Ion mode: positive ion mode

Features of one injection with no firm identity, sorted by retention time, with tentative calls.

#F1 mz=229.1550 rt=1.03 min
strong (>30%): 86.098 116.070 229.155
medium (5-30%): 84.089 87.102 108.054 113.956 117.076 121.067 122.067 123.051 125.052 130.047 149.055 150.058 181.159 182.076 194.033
Likely formula C11H20N2O3 ([M+H]+, ion C11H21N2O3+). Estimated probability 0.75.
Fragment ions: 229.155: C11H21N2O3+ (precursor); 116.070: C5H10NO2+
Candidates for C11H20N2O3 [M+H]+, with the chance of each: H-Ile-Pro-OH, CCC(C)C(N)C(=O)N1CCCC1C(=O)O (0.13); Leucylproline, CC(C)CC(N)C(=O)N1CCCC1C(=O)O (0.08); not listed (0.79)

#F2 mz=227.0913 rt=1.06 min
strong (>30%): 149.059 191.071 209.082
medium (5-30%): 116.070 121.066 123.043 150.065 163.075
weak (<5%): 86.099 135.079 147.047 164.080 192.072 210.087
[M+H]+ of C11H14O5; a weak lead is 4-Hydroxy-5-(3,5-dihydroxyphenyl)valeric acid, O=C(O)CCC(O)Cc1cc(O)cc(O)c1 or something close to it. Estimated probability 0.51.
Fragment ions: 191.071: C11H11O3+ (2 H2O lost); 163.075: C10H11O2+ (CH2O2 + H2O lost); 149.059: C9H9O2+ (C2H6O3 lost); 123.043: C7H7O2+
Candidates for C11H14O5 [M+H]+, with the chance of each: 4-Hydroxy-5-(3,5-dihydroxyphenyl)valeric acid, O=C(O)CCC(O)Cc1cc(O)cc(O)c1 (0.40); 4-(2,4-dihydroxyphenyl)-4-hydroxypentanoic acid, CC(O)(CCC(=O)O)c1ccc(O)cc1O (0.05); 4-(3,5-dihydroxyphenyl)-4-hydroxypentanoic acid, CC(O)(CCC(=O)O)c1cc(O)cc(O)c1 (0.05); not listed (0.50)

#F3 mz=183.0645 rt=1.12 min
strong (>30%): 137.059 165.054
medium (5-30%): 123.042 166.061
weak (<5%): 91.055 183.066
[M+H]+ of C9H10O4; best candidate, uncertain: 3,5-Dihydroxyphenylpropionoic acid, O=C(O)CCc1cc(O)cc(O)c1. Estimated probability 0.61.
Fragment ions: 183.066: C9H11O4+ (precursor); 165.054: C9H9O3+ (H2O lost); 137.059: C8H9O2+ (CH2O2 lost)
Candidates for C9H10O4 [M+H]+, with the chance of each: 3,5-Dihydroxyphenylpropionoic acid, O=C(O)CCc1cc(O)cc(O)c1 (0.61); not listed (0.39)

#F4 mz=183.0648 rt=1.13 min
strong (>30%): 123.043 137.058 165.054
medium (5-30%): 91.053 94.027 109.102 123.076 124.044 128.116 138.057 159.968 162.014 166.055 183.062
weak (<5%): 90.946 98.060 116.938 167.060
Likely formula C9H10O4 ([M+H]+, ion C9H11O4+). A better scan would help confirm this. Estimated probability 0.93.
Fragment ions: 165.054: C9H9O3+ (H2O lost); 123.043: C7H7O2+ (C2H4O2 lost)
Candidates for C9H10O4 [M+H]+, with the chance of each: 3,5-Dihydroxyphenylpropionoic acid, O=C(O)CCc1cc(O)cc(O)c1 (0.30); Dihydrocaffeic acid, O=C(O)CCc1ccc(O)c(O)c1 (0.05); not listed (0.65)

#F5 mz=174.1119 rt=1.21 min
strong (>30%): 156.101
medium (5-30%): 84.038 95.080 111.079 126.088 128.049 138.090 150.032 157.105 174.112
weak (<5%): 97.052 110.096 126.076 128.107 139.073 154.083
Likely formula C8H15NO3 ([M+H]+, ion C8H16NO3+). A better scan would help confirm this. Estimated probability 0.82.
Fragment ions: 174.112: C8H16NO3+ (precursor); 156.101: C8H14NO2+ (H2O lost); 138.090: C8H12NO+ (2 H2O lost); 111.079: C7H11O+ (CH5NO2 lost)
Candidates for C8H15NO3 [M+H]+, with the chance of each: swainsonine, OC1CN2CCCC(O)C2C1O (0.28); 8-methyl-8-azabicyclo[3.2.1]octane-3,6,7-triol, CN1C2CC(O)CC1C(O)C2O (0.10); not listed (0.62)

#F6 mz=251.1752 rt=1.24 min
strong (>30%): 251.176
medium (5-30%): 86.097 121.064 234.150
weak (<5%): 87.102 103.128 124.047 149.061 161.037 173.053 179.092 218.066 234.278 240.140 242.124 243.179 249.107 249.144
Tentative composition C14H23N2O2+.

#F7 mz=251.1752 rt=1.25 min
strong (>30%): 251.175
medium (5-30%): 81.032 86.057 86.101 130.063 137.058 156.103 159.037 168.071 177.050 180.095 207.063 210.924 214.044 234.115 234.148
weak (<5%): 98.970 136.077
Tentative composition C14H23N2O2+. A better scan would help confirm this.

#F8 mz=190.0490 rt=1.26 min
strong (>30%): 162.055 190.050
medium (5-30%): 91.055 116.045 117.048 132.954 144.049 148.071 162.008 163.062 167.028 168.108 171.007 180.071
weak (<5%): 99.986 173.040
[M+H]+ of C10H7NO3; best candidate, uncertain: Kynurenic acid, O=C(O)c1cc(=O)c2ccccc2[nH]1. A better scan would help confirm this. Estimated probability 0.59.
Fragment ions: 190.050: C10H8NO3+ (precursor); 162.055: C9H8NO2+ (CO lost); 91.055: C7H7+ (C3HNO3 lost)
Candidates for C10H7NO3 [M+H]+, with the chance of each: Kynurenic acid, O=C(O)c1cc(=O)c2ccccc2[nH]1 (0.59); 8-hydroxy-2-quinolinecarboxylic acid, O=C(O)c1ccc2cccc(O)c2n1 (0.04); not listed (0.37)
